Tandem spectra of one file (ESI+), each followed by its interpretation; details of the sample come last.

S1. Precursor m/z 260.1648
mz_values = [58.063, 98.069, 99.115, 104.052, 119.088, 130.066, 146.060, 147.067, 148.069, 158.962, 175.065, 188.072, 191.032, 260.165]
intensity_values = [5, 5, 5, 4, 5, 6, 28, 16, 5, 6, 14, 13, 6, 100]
Ion formula C16H22NO2+; adduct and structure open. This scan alone may not settle the call. Eluted at 20.8 min.

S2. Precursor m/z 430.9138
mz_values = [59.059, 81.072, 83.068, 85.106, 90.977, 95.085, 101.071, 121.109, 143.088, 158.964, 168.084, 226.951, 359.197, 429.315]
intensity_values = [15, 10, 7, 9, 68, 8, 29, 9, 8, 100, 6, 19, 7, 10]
Reads as inorganic or metal-containing ion. Estimated probability 0.80. Eluted at 20.9 min.

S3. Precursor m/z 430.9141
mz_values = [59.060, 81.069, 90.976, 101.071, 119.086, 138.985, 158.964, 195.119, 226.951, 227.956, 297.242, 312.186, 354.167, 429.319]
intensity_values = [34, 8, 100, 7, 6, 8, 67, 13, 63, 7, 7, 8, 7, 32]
Reads as inorganic or metal-containing ion. Estimated probability 0.80. Eluted at 21.0 min.

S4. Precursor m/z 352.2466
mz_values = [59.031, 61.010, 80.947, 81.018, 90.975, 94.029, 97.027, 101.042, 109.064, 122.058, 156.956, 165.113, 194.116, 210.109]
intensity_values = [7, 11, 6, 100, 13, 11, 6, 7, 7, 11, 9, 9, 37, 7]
Ion formula probably C18H35NNaO4+. This scan alone may not settle the call. Estimated probability 0.72. Eluted at 21.0 min.
Annotated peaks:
  194.116 = C9H17NNaO2+
  165.113 = C7H17O4+
  122.058 = C5H9NNaO+
  94.029 = C5H4NO+
  81.018 = CH5O4+
Possible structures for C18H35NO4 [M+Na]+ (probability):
  0.11 CCCCCCCCC1OOC(CCCCCCCC(N)=O)O1 (in silico)
  0.89 none of these

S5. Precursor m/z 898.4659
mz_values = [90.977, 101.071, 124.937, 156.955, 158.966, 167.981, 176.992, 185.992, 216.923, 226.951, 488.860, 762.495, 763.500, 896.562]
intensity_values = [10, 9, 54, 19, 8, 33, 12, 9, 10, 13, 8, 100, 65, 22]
Low-mass fragments fit 101.071 C4H9N2O+. Eluted at 21.0 min.

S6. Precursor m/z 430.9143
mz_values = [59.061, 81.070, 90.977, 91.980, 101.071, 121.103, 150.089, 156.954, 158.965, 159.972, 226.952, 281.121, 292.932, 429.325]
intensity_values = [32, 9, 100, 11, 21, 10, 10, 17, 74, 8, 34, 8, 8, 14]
Reads as inorganic or metal-containing ion. Estimated probability 0.80. Eluted at 20.9 min.

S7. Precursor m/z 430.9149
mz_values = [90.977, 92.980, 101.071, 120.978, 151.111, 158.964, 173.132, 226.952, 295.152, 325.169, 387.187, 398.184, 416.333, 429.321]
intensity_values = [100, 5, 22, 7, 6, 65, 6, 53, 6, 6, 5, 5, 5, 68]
Likely salt cluster ion: C6H6O12Na7+. Estimated probability 0.84. Eluted at 21.0 min.

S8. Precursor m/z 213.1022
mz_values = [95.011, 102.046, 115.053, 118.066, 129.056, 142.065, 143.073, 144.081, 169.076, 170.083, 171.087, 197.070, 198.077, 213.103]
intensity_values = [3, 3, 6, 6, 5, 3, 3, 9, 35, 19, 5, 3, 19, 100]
Ion formula C13H13N2O+; adduct and structure open. This scan alone may not settle the call. Eluted at 20.9 min.

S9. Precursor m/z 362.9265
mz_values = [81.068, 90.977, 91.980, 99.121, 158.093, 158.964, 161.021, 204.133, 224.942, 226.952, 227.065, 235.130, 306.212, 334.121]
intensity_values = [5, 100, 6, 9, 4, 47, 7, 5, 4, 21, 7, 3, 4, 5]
Reads as inorganic or metal-containing ion. Estimated probability 0.80. Eluted at 20.8 min.

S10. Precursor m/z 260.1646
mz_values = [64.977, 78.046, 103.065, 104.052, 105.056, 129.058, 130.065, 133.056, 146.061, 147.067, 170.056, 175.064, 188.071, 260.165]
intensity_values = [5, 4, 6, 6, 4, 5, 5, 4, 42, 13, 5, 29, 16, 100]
Tentatively 2-heptyl-3-hydroxy-4(1H)-Quinolone, CCCCCCCc1nc2ccccc2c(O)c1O (C16H21NO2, [M+H]+). This scan alone may not settle the call. Estimated probability 0.63. Eluted at 20.8 min.
Annotated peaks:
  260.165 = C16H22NO2+ precursor
  188.071 = C11H10NO2+ (loss of C5H12)
  146.061 = C9H8NO+
  130.065 = C9H8N+
  129.058 = C9H7N+•
  78.046 = C6H6+•
Possible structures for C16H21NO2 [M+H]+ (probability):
  0.63 2-heptyl-3-hydroxy-4(1H)-Quinolone, CCCCCCCc1nc2ccccc2c(O)c1O
  0.37 none of these

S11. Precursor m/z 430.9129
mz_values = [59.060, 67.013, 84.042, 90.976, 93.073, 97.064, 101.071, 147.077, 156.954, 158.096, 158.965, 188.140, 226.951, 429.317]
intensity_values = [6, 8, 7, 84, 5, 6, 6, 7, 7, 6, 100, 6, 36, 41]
Likely salt cluster ion: C6H6O12Na7+. Estimated probability 0.84. Eluted at 20.8 min.

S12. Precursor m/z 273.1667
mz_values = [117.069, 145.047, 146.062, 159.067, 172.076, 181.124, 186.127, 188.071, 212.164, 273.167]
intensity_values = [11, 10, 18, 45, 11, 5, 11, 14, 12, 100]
Low-mass fragments fit 117.069 C9H9+. Eluted at 20.9 min.

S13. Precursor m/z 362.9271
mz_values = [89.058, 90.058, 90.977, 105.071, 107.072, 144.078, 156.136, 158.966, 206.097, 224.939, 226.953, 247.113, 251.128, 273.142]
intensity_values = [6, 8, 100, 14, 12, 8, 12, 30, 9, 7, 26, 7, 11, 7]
Likely salt cluster ion: C2H9O10SNa6+. Estimated probability 0.97. Eluted at 20.9 min.

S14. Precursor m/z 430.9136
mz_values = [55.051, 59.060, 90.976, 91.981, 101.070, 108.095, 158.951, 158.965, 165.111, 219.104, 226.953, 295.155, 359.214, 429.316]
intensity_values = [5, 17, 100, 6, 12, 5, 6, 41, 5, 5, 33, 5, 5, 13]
Reads as inorganic or metal-containing ion. Estimated probability 0.80. Eluted at 21.0 min.

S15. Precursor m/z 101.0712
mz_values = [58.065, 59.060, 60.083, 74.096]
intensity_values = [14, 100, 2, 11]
Ion C4H9N2O+, likely [M+H]+ of C4H8N2O; structure open. Estimated probability 0.80. Eluted at 20.9 min.
Annotated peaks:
  59.060 = C2H7N2+ (loss of C2H2O)
  58.065 = C3H8N+ (loss of HNCO)
Possible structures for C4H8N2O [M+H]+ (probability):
  0.20 N-(1-aminoethylidene)acetamide, CC(=O)N=C(C)N
  0.05 N-(methyliminomethyl)acetamide, CN=CNC(C)=O
  0.75 none of these

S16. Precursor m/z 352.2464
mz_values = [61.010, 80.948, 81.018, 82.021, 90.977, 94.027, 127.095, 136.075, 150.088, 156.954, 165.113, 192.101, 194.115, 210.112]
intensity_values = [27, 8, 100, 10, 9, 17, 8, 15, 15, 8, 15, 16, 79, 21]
Ion C18H35NNaO4+, likely [M+Na]+ of C18H35NO4; structure open. This scan alone may not settle the call. Estimated probability 0.71. Eluted at 20.8 min.
Annotated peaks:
  194.115 = C9H17NNaO2+
  165.113 = C7H17O4+
  136.075 = C8H10NO+
  94.027 = C3H5NNaO+
  81.018 = CH5O4+
Possible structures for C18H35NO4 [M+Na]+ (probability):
  0.11 CCCCCCCCC1OOC(CCCCCCCC(N)=O)O1 (in silico)
  0.89 none of these

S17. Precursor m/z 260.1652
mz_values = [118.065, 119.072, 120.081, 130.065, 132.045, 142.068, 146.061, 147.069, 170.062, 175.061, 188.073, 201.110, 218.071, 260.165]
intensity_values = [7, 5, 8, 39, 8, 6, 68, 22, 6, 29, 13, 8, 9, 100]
Tentatively 2-heptyl-3-hydroxy-4(1H)-Quinolone, CCCCCCCc1nc2ccccc2c(O)c1O (C16H21NO2, [M+H]+). This scan alone may not settle the call. Estimated probability 0.68. Eluted at 21.0 min.
Annotated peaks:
  260.165 = C16H22NO2+ precursor
  147.069 = C9H9NO+•
  146.061 = C9H8NO+
  132.045 = C8H6NO+
  130.065 = C9H8N+
  120.081 = C8H10N+
  118.065 = C8H8N+
Possible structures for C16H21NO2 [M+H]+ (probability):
  0.68 2-heptyl-3-hydroxy-4(1H)-Quinolone, CCCCCCCc1nc2ccccc2c(O)c1O
  0.32 none of these

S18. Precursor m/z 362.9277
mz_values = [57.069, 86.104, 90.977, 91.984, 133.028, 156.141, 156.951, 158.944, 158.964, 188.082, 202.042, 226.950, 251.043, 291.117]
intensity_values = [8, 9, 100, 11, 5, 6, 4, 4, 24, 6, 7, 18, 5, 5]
Likely salt cluster ion: C2H9O10SNa6+. Estimated probability 0.97. Eluted at 20.9 min.

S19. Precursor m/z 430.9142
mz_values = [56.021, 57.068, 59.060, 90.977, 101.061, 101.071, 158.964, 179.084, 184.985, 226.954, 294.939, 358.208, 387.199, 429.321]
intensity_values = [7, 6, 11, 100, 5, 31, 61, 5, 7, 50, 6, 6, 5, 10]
Reads as inorganic or metal-containing ion. Estimated probability 0.80. Eluted at 20.8 min.

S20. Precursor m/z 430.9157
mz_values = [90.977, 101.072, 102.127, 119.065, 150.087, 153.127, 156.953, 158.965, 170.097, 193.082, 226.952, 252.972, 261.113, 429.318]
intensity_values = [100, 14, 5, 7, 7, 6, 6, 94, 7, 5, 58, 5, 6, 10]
Reads as inorganic or metal-containing ion. Estimated probability 0.80. Eluted at 21.0 min.

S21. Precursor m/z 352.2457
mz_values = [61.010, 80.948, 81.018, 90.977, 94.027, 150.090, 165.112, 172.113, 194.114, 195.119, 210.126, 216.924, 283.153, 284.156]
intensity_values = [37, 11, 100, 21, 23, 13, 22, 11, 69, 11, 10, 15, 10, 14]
Ion formula probably C18H35NNaO4+. This scan alone may not settle the call. Eluted at 20.9 min.

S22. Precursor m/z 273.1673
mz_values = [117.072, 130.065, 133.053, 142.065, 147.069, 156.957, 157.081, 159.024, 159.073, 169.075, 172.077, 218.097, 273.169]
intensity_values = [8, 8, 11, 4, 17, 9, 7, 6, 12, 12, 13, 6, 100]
Not annotated. Eluted at 21.0 min.

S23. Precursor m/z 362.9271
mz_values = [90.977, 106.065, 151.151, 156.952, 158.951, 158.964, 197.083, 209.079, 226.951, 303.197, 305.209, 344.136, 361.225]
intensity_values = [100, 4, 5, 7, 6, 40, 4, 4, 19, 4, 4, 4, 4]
Reads as inorganic or metal-containing ion. Estimated probability 0.80. Eluted at 20.8 min.

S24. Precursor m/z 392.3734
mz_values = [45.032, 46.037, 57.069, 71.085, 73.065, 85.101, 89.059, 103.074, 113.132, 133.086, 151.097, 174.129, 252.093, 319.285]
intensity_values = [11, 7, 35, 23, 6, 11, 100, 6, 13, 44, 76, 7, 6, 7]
Ion C22H50NO4+, likely [M+NH4]+ of C22H46O4; structure open. This scan alone may not settle the call. Estimated probability 0.70. Eluted at 20.9 min.
Annotated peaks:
  319.285 = C18H39O4+ (loss of C4H11N)
  151.097 = C6H15O4+
  113.132 = C8H17+
  85.101 = C6H13+
  73.065 = C4H9O+
  71.085 = C5H11+
  57.069 = C4H9+
Possible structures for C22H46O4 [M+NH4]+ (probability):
  0.27 2-[2-(2-hexadecoxyethoxy)ethoxy]ethanol, CCCCCCCCCCCCCCCCOCCOCCOCCO
  0.73 none of these

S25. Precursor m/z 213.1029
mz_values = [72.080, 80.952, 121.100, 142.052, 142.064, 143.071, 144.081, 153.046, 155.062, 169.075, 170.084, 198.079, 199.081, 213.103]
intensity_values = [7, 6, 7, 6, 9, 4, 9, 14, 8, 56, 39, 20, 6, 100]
Ion C13H13N2O+, likely [M+H]+ of C13H12N2O; structure open. This scan alone may not settle the call. Estimated probability 0.87. Eluted at 20.9 min.
Annotated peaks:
  213.103 = C13H13N2O+ precursor
  198.079 = C12H10N2O+•
  170.084 = C11H10N2+•
  169.075 = C11H9N2+ (loss of C2H4O)
  144.081 = C10H10N+ (loss of C3H3NO)
Possible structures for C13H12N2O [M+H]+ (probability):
  0.39 Harmine, COc1ccc2c(c1)[nH]c1c(C)nccc12
  0.08 6-Methoxyharman, COc1ccc2[nH]c3c(C)nccc3c2c1
  0.04 7-methoxy-1-methyl-2H-pyrido[3,4-b]indole, COc1ccc2c3cc[nH]c(C)c-3nc2c1
  0.49 none of these

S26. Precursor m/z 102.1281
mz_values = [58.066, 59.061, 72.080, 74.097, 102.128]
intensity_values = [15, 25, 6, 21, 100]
Ion C6H16N+, likely [M+H]+ of C6H15N; structure open. Estimated probability 0.85. Eluted at 20.9 min.
Annotated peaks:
  102.128 = C6H16N+ precursor
  74.097 = C4H12N+ (loss of C2H4)
  58.066 = C3H8N+ (loss of C3H8)
Possible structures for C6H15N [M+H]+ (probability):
  0.53 Triethylamine, CCN(CC)CC
  0.03 hexylamine, CCCCCCN
  0.44 none of these

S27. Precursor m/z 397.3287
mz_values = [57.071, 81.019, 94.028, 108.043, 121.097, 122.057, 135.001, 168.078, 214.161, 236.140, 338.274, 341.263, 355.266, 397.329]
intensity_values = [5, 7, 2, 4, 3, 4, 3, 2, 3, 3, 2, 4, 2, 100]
Ion formula probably C22H46NaO4+. This ion alone may not settle the call. Eluted at 20.8 min.

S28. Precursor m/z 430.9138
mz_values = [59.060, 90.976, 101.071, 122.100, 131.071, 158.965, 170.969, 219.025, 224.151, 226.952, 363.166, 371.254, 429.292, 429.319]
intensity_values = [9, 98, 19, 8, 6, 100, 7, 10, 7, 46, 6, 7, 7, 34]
Reads as inorganic or metal-containing ion. Estimated probability 0.80. Eluted at 21.0 min.

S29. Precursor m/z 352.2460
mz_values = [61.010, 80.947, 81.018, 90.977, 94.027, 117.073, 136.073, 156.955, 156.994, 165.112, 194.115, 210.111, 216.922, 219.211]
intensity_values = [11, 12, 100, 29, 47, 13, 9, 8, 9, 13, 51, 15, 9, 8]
Ion C18H35NNaO4+, likely [M+Na]+ of C18H35NO4; structure open. This scan alone may not settle the call. Estimated probability 0.72. Eluted at 21.0 min.
Annotated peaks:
  219.211 = C16H27+
  210.111 = C9H17NNaO3+
  194.115 = C9H17NNaO2+
  165.112 = C7H17O4+
  136.073 = C6H11NNaO+
  94.027 = C3H5NNaO+
  81.018 = CH5O4+
Possible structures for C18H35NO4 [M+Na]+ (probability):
  0.14 CCCCCCCCC1OOC(CCCCCCCC(N)=O)O1 (in silico)
  0.86 none of these

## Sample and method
Source: Pseudomonas aeruginosa
Instrument: timsTOF Pro
Strain: isolate F2059
Extract: methanol
Time: grown to OD600 about 2
Material: bacterial cell pellet
Method: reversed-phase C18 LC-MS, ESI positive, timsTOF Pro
Medium: LB medium
Study: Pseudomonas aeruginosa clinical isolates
Tags: Pseudomonas aeruginosa
